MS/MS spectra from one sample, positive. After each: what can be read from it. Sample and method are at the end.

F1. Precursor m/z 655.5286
abundant (>30%): [308.2584 [C19H34NO2+], 280.2654, 145.0608 [C5H9N2O3+], 355.2641 [C24H35O2+], 309.2595 [C23H33+], 251.2382 [C17H31O+], 395.2920 [C22H39N2O4+], 326.2679 [C19H36NO3+], 413.3039, 233.2278 [C17H29+]]
less abundant (10-30%): [337.2537 [C24H33O+], 106.0501 [C3H8NO3+], 281.2663, 356.2700, 149.1329 [C11H17+], 357.2819, 121.1014 [C9H13+], 163.0715 [C5H11N2O4+], 396.2946, 245.1502 [C11H21N2O4+], 298.2716, 215.1822, 137.1328 [C10H17+], 637.5095, 234.2309]
low abundance (<10%): [123.1178 [C9H15+], 252.2413, 145.1021 [C11H13+]]
Result: C37H71N2O7+; most likely C37H70N2O7 as [M+H]+. No structure assigned. RT 9.2 min.
Candidates for C37H70N2O7 [M+H]+, with the chance of each: CC(C)CCCCCCCCCCCC(=O)OC(CCCCCCCCCCCC(C)C)CC(=O)NCC(=O)NC(CO)C(=O)O, p=0.30 | NAGlySer 15:0/17:0, CCCCCCCCCCCCCCC(=O)OC(CCCCCCCC)CCCCCCCC(=O)NCC(=O)NC(CO)C(=O)O, p=0.14 | CCCC(C)CCCCCCCCCC(CC(=O)NCC(=O)NC(CO)C(=O)O)OC(=O)CCCCCCCCCCCC(C)C, p=0.05 | other, p=0.51

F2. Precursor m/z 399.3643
abundant (>30%): [109.0654 [C7H9O+], 97.0653 [C6H9O+], 399.3646 [precursor]]
less abundant (10-30%): [381.3539 [C28H45+ loss of H2O], 123.0811 [C8H11O+], 110.0692]
low abundance (<10%): [163.1114 [C11H15O+], 213.1650 [C16H21+], 147.1194, 159.1177 [C12H15+], 81.0713, 109.1021 [C8H13+], 161.1337, 135.1177 [C10H15+], 123.1191, 119.0867, 215.1808 [C16H23+], 98.0680, 149.1340, 173.1332 [C13H17+], 107.0860 [C8H11+], 93.0705 [C7H9+], 131.0869, 201.1653, 382.3561, 177.1269 [C12H17O+], 255.2119 [C19H27+], 137.0963 [C9H13O+]]
Result: Tentatively campest-4-en-3-one, CC(C)C(C)CCC(C)C1CCC2C3CCC4=CC(=O)CCC4(C)C3CCC12C (C28H46O, [M+H]+). Class: Steroids and steroid derivatives. RT 9.3 min.
Candidates for C28H46O [M+H]+, with the chance of each: campest-4-en-3-one, CC(C)C(C)CCC(C)C1CCC2C3CCC4=CC(=O)CCC4(C)C3CCC12C, p=0.68 | CCC(C)CCCC(C)C1CCC2C3CCC4=CC(=O)CCC4(C)C3CCC12C, p=0.03 | other, p=0.29

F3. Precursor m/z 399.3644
abundant (>30%): [109.0653 [C7H9O+], 97.0654 [C6H9O+], 399.3642 [precursor]]
less abundant (10-30%): [123.0816 [C8H11O+], 381.3550]
low abundance (<10%): [159.1184, 109.1021 [C8H13+], 147.1179 [C11H15+], 81.0709 [C6H9+], 163.1130 [C11H15O+], 161.1348, 110.0689, 135.1175 [C10H15+], 98.0688, 95.0865 [C7H11+], 133.1011 [C10H13+], 173.1338, 145.1026, 149.1333 [C11H17+], 107.0854 [C8H11+], 187.1483 [C14H19+], 241.1995, 131.0874, 382.3602, 123.1188]
Result: C28H47O+; most likely C28H46O as [M+H]+. No structure assigned. This scan alone may not settle the call. RT 9.3 min.
Candidates for C28H46O [M+H]+, with the chance of each: campest-4-en-3-one, CC(C)C(C)CCC(C)C1CCC2C3CCC4=CC(=O)CCC4(C)C3CCC12C, p=0.43 | CCC(C)CCCC(C)C1CCC2C3CCC4=CC(=O)CCC4(C)C3CCC12C, p=0.09 | CCC(CCCC1CCC2C3CCC4=CC(=O)CCC4(C)C3CCC12C)C(C)C, p=0.04 | CC(C)CCCC(C)C1CCC2C3C(C)CC4=CC(=O)CCC4(C)C3CCC12C, p=0.04 | CC(C)CCCC(C)C1CCC2C3CC(C)C4=CC(=O)CCC4(C)C3CCC12C, p=0.04 | other, p=0.36

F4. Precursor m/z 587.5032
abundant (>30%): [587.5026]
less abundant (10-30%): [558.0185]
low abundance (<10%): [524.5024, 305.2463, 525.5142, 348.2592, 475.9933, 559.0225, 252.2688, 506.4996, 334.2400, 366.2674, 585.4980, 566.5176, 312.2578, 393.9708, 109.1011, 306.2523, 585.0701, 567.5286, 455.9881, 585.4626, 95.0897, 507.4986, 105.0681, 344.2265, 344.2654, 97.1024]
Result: Ion formula probably C38H67O4+. This scan alone may not settle the call. RT 9.4 min.

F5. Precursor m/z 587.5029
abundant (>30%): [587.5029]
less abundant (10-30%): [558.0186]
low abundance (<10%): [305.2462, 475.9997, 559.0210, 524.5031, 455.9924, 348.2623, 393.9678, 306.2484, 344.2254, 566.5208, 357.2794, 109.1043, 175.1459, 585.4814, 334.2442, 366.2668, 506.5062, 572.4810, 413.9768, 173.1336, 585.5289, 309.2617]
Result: Ion formula probably C38H67O4+. This scan alone may not settle the call. RT 9.4 min.

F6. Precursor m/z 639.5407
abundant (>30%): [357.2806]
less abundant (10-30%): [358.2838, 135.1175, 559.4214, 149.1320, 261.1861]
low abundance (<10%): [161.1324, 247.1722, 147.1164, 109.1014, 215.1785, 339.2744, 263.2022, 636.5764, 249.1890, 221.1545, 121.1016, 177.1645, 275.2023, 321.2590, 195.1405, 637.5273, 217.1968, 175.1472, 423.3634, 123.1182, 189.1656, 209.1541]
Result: Small ions: 161.1324 C12H17+, 149.1320 C11H17+, 147.1164 C11H15+, 135.1175 C10H15+, 121.1016 C9H13+, 109.1014 C8H13+. Formula: undetermined. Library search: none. RT 9.4 min.

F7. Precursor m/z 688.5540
abundant (>30%): [414.3005 [C26H40NO3+], 339.2686 [C24H35O+], 415.3040]
less abundant (10-30%): [321.2617, 357.2837, 463.3580, 215.1804 [C16H23+], 135.1171 [C10H15+], 340.2731, 163.1485 [C12H19+], 177.1299]
low abundance (<10%): [685.5803, 279.2361, 149.1344, 355.2606, 304.1924 [C18H26NO3+], 172.0957, 213.1629, 158.0829, 386.3437 [C26H44NO+], 217.1619, 686.5707, 685.6321, 384.3305, 229.1931, 241.1935, 203.1809, 243.1767]
Result: [M+H]+ of C42H73NO6; a weak lead is CCCCCCCCCCCCCCCC(=O)OC1CCC2(C)C(CCC3C2CC(O)C2(C)C(C(C)CCC(=O)NCC(=O)O)CCC32)C1 or something close to it. Class: Steroids and steroid derivatives. This scan alone may not settle the call. RT 9.4 min.
Candidates for C42H73NO6 [M+H]+, with the chance of each: CCCCCCCCCCCCCCCC(=O)OC1CCC2(C)C(CCC3C2CC(O)C2(C)C(C(C)CCC(=O)NCC(=O)O)CCC32)C1, p=0.53 | other, p=0.47

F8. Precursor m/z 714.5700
abundant (>30%): [414.3018 [C26H40NO3+], 339.2707]
less abundant (10-30%): [415.3061, 321.2599, 215.1810, 340.2723, 158.0823 [C7H12NO3+], 201.1639 [C15H21+]]
low abundance (<10%): [229.1564, 149.1349, 304.1933, 147.1180 [C11H15+], 355.2652 [C24H35O2+], 211.1505, 322.2643, 711.5428, 224.1315, 135.1196, 266.1733, 175.1485 [C13H19+], 161.1328 [C12H17+], 357.2891, 711.8181, 712.5401, 278.1715, 252.1642]
Result: C44H76NO6+; most likely C44H75NO6 as [M+H]+. No structure assigned. This scan alone may not settle the call. RT 9.4 min.
Candidates for C44H75NO6 [M+H]+, with the chance of each: CCCCCCCCC=CCCCCCCCC(=O)OC1CCC2(C)C(CCC3C2CC(O)C2(C)C(C(C)CCC(=O)NCC(=O)O)CCC32)C1 (in silico), p=0.12 | other, p=0.88

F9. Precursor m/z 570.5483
abundant (>30%): [552.5377 [C35H70NO3+ loss of H2O], 284.2966 [C18H38NO+], 266.2864, 534.5266 [C35H68NO2+ loss of 2 H2O], 553.5418]
less abundant (10-30%): [266.2616, 535.5299, 285.2996, 268.2649 [C17H34NO+], 326.3065 [C20H40NO2+], 570.5526 [precursor]]
low abundance (<10%): [302.3082, 554.5444, 254.2857 [C17H36N+], 95.0870, 109.1029, 149.1337 [C11H17+], 267.2867, 265.2537 [C18H33O+], 267.2638, 251.2384 [C17H31O+], 121.1006 [C9H13+], 83.0864 [C6H11+], 163.1493 [C12H19+], 81.0715, 298.3093, 310.2732 [C19H36NO2+], 111.1173 [C8H15+]]
Result: A weak lead: Cer 35:0;O3, C35H71NO4, [M+H]+. RT 9.5 min.

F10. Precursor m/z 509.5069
abundant (>30%): [254.2493 [C16H32NO+], 282.2806 [C18H36NO+]]
less abundant (10-30%): [226.2173 [C14H28NO+], 310.3117 [C20H40NO+], 283.2840, 255.2520, 281.2962 [C18H37N2+], 271.2747 [C16H35N2O+], 299.3069 [C18H39N2O+], 253.2650 [C16H33N2+]]
low abundance (<10%): [243.2428 [C14H31N2O+], 225.2327 [C14H29N2+], 509.5043 [precursor], 311.3139]
Result: [M+H]+ of C32H64N2O2; a weak lead is N-[2-(tetradecanoylamino)ethyl]hexadecanamide, CCCCCCCCCCCCCCCC(=O)NCCNC(=O)CCCCCCCCCCCCC or something close to it. RT 9.5 min.
Candidates for C32H64N2O2 [M+H]+, with the chance of each: N-[2-(tetradecanoylamino)ethyl]hexadecanamide, CCCCCCCCCCCCCCCC(=O)NCCNC(=O)CCCCCCCCCCCCC, p=0.50 | other, p=0.50

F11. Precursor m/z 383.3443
abundant (>30%): [383.3441 [precursor], 187.1239 [C12H15N2+]]
low abundance (<10%): [188.1274, 368.3223, 200.1321, 186.1153, 369.3218, 199.1240 [C13H15N2+], 213.1396 [C14H17N2+]]
Result: Ion formula probably C26H43N2+. RT 9.5 min.

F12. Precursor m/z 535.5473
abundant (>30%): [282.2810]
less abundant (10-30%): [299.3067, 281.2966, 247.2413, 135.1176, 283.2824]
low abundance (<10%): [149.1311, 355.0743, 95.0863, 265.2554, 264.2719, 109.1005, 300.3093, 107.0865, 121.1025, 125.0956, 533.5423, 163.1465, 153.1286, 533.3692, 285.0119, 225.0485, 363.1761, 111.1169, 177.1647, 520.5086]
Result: Small ions: 135.1176 C10H15+, 109.1005 C8H13+, 107.0865 C8H11+, 95.0863 C7H11+. Formula: undetermined. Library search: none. RT 9.5 min.

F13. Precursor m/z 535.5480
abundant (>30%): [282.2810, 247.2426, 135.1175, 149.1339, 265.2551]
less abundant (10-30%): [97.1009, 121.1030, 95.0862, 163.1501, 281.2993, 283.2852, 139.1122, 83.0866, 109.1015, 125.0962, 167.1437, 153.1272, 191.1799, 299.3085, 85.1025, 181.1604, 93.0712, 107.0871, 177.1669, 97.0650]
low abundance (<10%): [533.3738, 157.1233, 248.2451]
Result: Small ions: 167.1437 C11H19O+, 157.1233 C9H17O2+, 139.1122 C9H15O+, 135.1175 C10H15+, 109.1015 C8H13+, 97.1009 C7H13+, 97.0650 C6H9O+, 95.0862 C7H11+. Formula: undetermined. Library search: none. RT 9.6 min.

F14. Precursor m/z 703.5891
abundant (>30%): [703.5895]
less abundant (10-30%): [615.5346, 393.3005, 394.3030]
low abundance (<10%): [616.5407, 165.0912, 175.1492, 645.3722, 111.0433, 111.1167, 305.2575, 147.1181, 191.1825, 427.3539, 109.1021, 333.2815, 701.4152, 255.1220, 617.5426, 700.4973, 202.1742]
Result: Small ions: 111.1167 C8H15+, 109.1021 C8H13+. Formula: undetermined. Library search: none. RT 9.6 min.

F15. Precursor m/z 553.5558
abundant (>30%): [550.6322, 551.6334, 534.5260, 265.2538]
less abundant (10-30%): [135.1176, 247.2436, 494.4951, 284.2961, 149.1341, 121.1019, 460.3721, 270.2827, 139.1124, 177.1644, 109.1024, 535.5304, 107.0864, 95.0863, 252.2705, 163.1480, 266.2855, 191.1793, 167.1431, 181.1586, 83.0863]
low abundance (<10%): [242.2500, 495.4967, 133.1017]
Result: Small ions: 163.1480 C12H19+, 139.1124 C9H15O+, 135.1176 C10H15+, 133.1017 C10H13+, 121.1019 C9H13+, 107.0864 C8H11+, 95.0863 C7H11+, 83.0863 C6H11+. Formula: undetermined. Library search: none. RT 9.6 min.

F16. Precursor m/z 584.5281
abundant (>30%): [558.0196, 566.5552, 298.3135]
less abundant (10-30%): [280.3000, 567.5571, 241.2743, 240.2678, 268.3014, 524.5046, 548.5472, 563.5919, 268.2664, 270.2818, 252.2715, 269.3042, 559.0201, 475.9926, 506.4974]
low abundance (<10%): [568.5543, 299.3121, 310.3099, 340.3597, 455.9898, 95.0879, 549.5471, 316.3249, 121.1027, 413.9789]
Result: Ion formula probably C35H70NO5+. This scan alone may not settle the call. Some main peaks are unassigned, so the spectrum may be mixed. RT 9.7 min.

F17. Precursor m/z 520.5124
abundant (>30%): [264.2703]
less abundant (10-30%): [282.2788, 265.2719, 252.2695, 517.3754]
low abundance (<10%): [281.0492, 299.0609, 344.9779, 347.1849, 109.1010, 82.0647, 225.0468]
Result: Formula: undetermined. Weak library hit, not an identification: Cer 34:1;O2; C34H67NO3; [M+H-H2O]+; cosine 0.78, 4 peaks. RT 9.7 min.

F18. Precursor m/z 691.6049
abundant (>30%): [691.6013 [precursor], 321.2437 [C20H33O3+]]
less abundant (10-30%): [322.2437]
low abundance (<10%): [292.3006, 465.3681, 689.5626, 688.1353, 177.1619, 437.3499, 689.6401, 111.1169 [C8H15+], 133.1026, 187.1449, 463.3529 [C30H48NaO2+], 688.6162, 123.1182, 229.1941, 201.1676, 464.3665, 525.2923, 466.3716, 664.6996, 175.1429, 689.5198, 438.3429, 438.3794]
Result: Ion formula probably C45H80NaO3+. This scan alone may not settle the call. RT 9.9 min.

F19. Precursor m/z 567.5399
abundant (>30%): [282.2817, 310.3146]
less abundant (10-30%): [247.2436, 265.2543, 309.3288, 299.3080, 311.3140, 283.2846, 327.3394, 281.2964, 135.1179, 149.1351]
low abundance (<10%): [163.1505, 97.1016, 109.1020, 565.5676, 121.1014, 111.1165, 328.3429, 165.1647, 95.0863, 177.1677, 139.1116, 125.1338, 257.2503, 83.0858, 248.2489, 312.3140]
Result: Small ions: 165.1647 C12H21+, 121.1014 C9H13+, 111.1165 C8H15+, 109.1020 C8H13+, 97.1016 C7H13+, 95.0863 C7H11+. Formula: undetermined. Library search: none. RT 9.9 min.
